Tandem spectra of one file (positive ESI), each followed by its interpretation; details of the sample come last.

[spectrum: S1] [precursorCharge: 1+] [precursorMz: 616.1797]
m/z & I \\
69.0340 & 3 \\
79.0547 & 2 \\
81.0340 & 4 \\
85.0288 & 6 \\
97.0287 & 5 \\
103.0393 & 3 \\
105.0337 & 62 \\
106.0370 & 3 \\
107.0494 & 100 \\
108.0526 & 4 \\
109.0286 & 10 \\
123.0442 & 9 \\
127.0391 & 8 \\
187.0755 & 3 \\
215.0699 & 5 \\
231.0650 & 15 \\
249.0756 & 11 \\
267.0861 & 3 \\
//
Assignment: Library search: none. Formula: undetermined. Low-mass fragments fit 127.0391 C6H7O3+, 123.0442 C7H7O2+, 109.0286 C6H5O2+, 107.0494 C7H7O+, 97.0287 C5H5O2+, 85.0288 C4H5O2+. Eluted at 3.1 min.

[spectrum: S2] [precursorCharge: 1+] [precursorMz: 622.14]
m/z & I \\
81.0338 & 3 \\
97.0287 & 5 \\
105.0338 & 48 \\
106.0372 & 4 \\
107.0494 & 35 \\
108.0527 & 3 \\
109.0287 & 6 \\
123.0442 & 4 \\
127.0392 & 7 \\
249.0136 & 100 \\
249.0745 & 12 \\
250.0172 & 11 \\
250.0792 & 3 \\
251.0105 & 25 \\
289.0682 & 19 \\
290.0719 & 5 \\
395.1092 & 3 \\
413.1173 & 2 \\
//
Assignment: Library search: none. Formula: undetermined. Low-mass fragments fit 127.0392 C6H7O3+, 109.0287 C6H5O2+, 107.0494 C7H7O+, 97.0287 C5H5O2+. Eluted at 3.1 min.

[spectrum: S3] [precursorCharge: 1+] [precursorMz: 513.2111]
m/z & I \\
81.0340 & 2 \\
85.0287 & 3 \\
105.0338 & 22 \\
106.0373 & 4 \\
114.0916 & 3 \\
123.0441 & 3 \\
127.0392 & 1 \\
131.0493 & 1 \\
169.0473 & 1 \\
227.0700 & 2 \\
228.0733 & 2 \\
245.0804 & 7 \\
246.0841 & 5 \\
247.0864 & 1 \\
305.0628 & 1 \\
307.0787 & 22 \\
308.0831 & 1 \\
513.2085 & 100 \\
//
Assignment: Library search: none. Formula: undetermined. Low-mass fragments fit 123.0441 C7H7O2+, 114.0916 C6H12NO+, 85.0287 C4H5O2+, 81.0340 C5H5O+. Eluted at 3.1 min.

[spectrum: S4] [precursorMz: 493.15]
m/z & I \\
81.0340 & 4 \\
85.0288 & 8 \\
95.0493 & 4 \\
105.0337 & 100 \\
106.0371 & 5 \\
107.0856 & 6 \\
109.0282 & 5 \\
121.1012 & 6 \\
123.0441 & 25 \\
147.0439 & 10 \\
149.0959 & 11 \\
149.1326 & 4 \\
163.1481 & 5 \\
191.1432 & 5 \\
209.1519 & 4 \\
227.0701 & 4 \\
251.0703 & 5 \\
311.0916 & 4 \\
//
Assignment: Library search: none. Formula: undetermined. Low-mass fragments fit 149.0959 C10H13O+, 123.0441 C7H7O2+, 121.1012 C9H13+, 109.0282 C6H5O2+, 107.0856 C8H11+, 85.0288 C4H5O2+. Eluted at 3.2 min.

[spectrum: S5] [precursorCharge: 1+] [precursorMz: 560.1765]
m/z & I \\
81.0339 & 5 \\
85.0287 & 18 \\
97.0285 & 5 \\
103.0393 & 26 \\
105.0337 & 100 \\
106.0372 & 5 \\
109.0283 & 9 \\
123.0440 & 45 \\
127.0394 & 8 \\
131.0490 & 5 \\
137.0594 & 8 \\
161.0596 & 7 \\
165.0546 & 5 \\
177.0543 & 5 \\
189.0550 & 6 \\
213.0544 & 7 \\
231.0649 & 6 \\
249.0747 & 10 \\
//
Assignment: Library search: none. Formula: undetermined. Low-mass fragments fit 131.0490 C9H7O+, 127.0394 C6H7O3+, 123.0440 C7H7O2+, 109.0283 C6H5O2+, 103.0393 C4H7O3+, 97.0285 C5H5O2+, 85.0287 C4H5O2+. Eluted at 3.2 min.

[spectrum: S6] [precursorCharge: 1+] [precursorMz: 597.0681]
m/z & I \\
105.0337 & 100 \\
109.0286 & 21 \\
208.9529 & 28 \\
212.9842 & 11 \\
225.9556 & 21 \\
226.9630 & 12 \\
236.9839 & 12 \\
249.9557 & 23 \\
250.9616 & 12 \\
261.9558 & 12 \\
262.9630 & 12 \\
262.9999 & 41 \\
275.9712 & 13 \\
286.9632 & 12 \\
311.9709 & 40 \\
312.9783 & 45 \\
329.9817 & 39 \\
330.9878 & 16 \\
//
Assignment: Reads as inorganic or metal-containing ion. Confidence 0.80. Eluted at 3.2 min.

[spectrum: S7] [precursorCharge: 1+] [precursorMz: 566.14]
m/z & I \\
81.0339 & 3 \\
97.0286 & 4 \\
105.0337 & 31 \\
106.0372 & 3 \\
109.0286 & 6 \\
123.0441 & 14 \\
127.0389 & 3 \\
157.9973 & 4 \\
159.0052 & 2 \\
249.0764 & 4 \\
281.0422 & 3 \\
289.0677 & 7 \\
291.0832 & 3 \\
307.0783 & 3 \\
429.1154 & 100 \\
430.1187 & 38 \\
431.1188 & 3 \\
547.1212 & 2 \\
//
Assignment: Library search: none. Formula: undetermined. Low-mass fragments fit 123.0441 C7H7O2+, 109.0286 C6H5O2+. Eluted at 3.2 min.

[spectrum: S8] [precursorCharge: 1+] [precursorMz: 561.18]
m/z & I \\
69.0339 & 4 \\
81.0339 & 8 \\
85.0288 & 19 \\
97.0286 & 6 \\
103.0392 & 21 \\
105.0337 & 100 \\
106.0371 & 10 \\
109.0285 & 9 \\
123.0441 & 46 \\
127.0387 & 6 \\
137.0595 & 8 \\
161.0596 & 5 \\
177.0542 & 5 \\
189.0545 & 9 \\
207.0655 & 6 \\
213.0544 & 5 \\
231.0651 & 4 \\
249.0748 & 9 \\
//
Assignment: Ion C27H30NO12+, likely [M+NH4]+ of C27H26O12; structure open. Class: Organooxygen compounds. The selected precursor is its M+1 isotope peak. Confidence 0.75. Eluted at 3.2 min.

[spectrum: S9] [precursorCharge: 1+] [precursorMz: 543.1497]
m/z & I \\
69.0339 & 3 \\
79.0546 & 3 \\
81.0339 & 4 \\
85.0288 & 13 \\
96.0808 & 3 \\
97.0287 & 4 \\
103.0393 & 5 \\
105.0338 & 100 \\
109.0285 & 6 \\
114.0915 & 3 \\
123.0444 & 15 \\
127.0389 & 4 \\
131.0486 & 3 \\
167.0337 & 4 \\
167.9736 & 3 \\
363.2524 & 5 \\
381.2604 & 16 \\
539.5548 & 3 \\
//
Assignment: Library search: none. Formula: undetermined. Low-mass fragments fit 123.0444 C7H7O2+, 109.0285 C6H5O2+, 103.0393 C4H7O3+, 85.0288 C4H5O2+. Eluted at 3.2 min.

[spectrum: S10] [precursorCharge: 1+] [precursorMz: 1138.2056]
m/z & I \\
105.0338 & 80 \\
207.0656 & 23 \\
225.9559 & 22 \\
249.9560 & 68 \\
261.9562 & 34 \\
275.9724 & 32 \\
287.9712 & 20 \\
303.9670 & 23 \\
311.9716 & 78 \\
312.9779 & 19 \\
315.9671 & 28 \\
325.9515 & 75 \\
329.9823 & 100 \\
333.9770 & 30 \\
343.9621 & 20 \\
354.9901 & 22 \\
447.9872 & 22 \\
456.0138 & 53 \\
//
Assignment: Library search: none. Formula: undetermined. Eluted at 3.3 min.

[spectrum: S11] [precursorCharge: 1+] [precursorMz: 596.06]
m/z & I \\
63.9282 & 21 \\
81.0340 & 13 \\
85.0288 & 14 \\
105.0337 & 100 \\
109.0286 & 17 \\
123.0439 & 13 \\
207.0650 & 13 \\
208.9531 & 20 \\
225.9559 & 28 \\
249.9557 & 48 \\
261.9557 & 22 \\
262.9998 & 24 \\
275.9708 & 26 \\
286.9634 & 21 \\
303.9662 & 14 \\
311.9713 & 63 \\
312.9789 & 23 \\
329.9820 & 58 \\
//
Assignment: Reads as inorganic or metal-containing ion. Confidence 0.80. Eluted at 3.3 min.

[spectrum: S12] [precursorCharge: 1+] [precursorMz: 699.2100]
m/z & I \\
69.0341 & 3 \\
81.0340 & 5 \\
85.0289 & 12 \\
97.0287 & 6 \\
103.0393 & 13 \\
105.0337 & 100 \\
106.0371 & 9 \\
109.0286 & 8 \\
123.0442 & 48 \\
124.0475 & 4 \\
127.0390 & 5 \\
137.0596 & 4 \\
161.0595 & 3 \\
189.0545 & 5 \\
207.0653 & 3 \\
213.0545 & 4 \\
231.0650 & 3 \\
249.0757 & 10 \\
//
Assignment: Ion C34H36NO15+, likely [M+NH4]+ of C34H32O15; structure open. The selected precursor is its M+1 isotope peak. Confidence 0.75. Eluted at 3.3 min.

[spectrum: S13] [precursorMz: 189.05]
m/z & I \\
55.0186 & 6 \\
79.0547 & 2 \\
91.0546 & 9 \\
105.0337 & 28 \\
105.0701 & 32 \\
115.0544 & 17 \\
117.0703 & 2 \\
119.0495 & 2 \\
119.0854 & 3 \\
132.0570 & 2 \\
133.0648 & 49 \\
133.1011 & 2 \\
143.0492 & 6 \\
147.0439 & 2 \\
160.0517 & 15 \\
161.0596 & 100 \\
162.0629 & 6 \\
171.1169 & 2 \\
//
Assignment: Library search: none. Formula: undetermined. Low-mass fragments fit 115.0544 C9H7+. Eluted at 3.3 min.

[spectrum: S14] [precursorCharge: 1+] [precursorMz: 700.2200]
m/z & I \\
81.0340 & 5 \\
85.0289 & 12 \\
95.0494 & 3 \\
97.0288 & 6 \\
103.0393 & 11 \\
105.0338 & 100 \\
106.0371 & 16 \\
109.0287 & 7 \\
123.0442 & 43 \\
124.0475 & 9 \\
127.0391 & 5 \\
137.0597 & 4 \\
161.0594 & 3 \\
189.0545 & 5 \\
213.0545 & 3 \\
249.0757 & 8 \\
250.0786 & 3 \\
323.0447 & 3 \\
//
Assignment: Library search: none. Formula: undetermined. Low-mass fragments fit 127.0391 C6H7O3+, 123.0442 C7H7O2+, 109.0287 C6H5O2+, 103.0393 C4H7O3+, 97.0288 C5H5O2+, 85.0289 C4H5O2+, 81.0340 C5H5O+. Eluted at 3.3 min.

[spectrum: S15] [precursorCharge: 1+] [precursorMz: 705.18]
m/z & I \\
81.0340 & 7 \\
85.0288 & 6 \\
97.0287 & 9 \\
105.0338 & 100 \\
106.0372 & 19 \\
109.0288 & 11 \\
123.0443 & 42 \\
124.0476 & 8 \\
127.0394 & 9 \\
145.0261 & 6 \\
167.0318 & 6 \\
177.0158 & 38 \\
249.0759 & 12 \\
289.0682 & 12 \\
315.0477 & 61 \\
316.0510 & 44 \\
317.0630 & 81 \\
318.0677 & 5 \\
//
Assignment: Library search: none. Formula: undetermined. Low-mass fragments fit 127.0394 C6H7O3+, 123.0443 C7H7O2+, 109.0288 C6H5O2+, 97.0287 C5H5O2+, 85.0288 C4H5O2+, 81.0340 C5H5O+. Eluted at 3.3 min.

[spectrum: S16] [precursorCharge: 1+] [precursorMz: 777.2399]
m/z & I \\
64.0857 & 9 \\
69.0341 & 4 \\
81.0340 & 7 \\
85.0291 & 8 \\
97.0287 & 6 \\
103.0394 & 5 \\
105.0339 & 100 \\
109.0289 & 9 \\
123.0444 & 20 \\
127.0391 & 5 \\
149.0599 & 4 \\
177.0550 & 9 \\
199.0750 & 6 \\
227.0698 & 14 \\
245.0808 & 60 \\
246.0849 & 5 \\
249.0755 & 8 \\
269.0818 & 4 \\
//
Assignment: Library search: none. Formula: undetermined. Low-mass fragments fit 127.0391 C6H7O3+, 123.0444 C7H7O2+, 109.0289 C6H5O2+, 97.0287 C5H5O2+, 85.0291 C4H5O2+, 81.0340 C5H5O+. Eluted at 3.3 min.

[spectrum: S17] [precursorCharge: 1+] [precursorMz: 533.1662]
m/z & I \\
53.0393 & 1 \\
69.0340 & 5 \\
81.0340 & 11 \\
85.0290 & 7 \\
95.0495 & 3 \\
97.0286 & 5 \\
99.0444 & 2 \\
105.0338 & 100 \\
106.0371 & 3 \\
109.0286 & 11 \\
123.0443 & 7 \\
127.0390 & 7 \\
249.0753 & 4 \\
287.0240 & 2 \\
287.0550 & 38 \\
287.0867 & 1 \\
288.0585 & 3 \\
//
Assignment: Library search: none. Formula: undetermined. Low-mass fragments fit 127.0390 C6H7O3+, 123.0443 C7H7O2+, 109.0286 C6H5O2+, 97.0286 C5H5O2+, 85.0290 C4H5O2+, 81.0340 C5H5O+, 69.0340 C4H5O+. Eluted at 3.3 min.

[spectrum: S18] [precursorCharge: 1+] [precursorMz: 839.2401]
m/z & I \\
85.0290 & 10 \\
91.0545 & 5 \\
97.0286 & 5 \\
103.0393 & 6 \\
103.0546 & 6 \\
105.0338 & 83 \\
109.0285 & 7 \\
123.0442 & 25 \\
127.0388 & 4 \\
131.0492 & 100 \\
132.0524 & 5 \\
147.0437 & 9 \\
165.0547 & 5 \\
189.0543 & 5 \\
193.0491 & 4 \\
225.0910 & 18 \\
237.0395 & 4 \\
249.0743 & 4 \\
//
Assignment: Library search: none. Formula: undetermined. Low-mass fragments fit 123.0442 C7H7O2+, 109.0285 C6H5O2+, 103.0546 C8H7+, 103.0393 C4H7O3+, 97.0286 C5H5O2+, 91.0545 C7H7+, 85.0290 C4H5O2+. Eluted at 3.3 min.

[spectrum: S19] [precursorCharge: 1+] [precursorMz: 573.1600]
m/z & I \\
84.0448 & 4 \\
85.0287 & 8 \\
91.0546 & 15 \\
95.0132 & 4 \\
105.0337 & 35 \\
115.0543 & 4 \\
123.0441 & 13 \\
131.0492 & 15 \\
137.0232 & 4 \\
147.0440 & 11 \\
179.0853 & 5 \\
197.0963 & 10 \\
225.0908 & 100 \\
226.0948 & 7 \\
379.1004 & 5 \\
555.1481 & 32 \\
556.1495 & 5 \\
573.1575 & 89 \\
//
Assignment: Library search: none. Formula: undetermined. Low-mass fragments fit 123.0441 C7H7O2+, 91.0546 C7H7+, 85.0287 C4H5O2+. Often a marker: 91.0546 (benzyl or tropylium); isomers are possible. Eluted at 3.3 min.

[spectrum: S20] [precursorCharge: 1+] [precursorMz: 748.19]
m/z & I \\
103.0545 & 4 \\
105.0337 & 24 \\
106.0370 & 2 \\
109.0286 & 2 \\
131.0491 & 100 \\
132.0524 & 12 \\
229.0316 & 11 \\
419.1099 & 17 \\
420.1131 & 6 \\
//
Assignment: Best ion formula, uncertain: C36H36NaO16+. The selected precursor is its M+1 isotope peak. Confidence 0.67. Eluted at 3.3 min.

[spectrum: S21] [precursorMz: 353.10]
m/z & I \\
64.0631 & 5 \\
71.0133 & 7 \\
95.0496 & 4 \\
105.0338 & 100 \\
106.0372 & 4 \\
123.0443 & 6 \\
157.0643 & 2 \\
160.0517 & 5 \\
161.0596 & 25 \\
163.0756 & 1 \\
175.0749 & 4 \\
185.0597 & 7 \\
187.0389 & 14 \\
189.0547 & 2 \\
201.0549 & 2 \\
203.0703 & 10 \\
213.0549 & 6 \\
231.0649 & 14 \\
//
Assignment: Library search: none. Formula: undetermined. Low-mass fragments fit 123.0443 C7H7O2+, 71.0133 C3H3O2+. Eluted at 3.4 min.

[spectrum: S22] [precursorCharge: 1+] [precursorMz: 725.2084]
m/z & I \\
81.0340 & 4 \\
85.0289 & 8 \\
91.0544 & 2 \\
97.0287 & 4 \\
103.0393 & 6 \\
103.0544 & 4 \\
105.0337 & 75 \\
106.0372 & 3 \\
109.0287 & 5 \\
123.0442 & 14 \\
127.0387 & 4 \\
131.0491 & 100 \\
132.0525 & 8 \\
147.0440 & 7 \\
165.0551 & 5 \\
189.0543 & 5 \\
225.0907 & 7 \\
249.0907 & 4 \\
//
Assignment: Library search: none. Formula: undetermined. Low-mass fragments fit 123.0442 C7H7O2+, 109.0287 C6H5O2+, 103.0393 C4H7O3+, 85.0289 C4H5O2+. Eluted at 3.4 min.

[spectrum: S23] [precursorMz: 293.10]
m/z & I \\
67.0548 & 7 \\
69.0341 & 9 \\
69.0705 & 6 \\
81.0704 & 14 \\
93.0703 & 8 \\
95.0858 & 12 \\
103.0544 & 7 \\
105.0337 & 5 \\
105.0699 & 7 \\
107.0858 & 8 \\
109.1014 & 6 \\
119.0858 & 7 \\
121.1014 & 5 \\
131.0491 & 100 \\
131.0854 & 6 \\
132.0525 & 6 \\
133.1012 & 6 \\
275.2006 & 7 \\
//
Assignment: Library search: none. Formula: undetermined. Low-mass fragments fit 133.1012 C10H13+, 131.0854 C10H11+, 119.0858 C9H11+, 109.1014 C8H13+, 107.0858 C8H11+, 105.0699 C8H9+, 103.0544 C8H7+, 95.0858 C7H11+, 93.0703 C7H9+, 81.0704 C6H9+, 69.0341 C4H5O+, 67.0548 C5H7+. Eluted at 3.4 min.

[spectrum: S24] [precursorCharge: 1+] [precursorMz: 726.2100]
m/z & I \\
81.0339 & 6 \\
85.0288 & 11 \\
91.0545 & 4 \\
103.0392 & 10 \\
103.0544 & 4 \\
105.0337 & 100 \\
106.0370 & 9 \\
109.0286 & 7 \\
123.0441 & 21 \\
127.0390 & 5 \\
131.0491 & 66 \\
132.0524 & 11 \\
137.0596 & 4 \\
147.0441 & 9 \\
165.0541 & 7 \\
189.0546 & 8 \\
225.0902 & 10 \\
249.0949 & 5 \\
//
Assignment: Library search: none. Formula: undetermined. Low-mass fragments fit 127.0390 C6H7O3+, 123.0441 C7H7O2+, 109.0286 C6H5O2+, 103.0392 C4H7O3+, 85.0288 C4H5O2+, 81.0339 C5H5O+. Eluted at 3.4 min.

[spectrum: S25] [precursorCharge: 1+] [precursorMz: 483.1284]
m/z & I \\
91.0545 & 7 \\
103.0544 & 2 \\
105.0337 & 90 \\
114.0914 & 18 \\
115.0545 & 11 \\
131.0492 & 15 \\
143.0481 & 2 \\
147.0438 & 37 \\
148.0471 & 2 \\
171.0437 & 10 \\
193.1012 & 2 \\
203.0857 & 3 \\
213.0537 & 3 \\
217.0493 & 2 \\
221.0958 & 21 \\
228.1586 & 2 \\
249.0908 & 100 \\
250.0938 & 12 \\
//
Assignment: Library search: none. Formula: undetermined. Low-mass fragments fit 115.0545 C9H7+, 114.0914 C6H12NO+, 91.0545 C7H7+. Eluted at 3.4 min.

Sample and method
Organism or sample type: Euphorbiaceae
Acquired on: Q-Exactive Plus
Preparation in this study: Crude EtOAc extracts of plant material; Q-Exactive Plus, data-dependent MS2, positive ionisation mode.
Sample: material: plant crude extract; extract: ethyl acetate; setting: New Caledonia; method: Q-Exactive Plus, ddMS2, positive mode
Dataset: New Caledonian Euphorbiaceae part1
Tags: euphorbiaceae, new-caledonia
Accession: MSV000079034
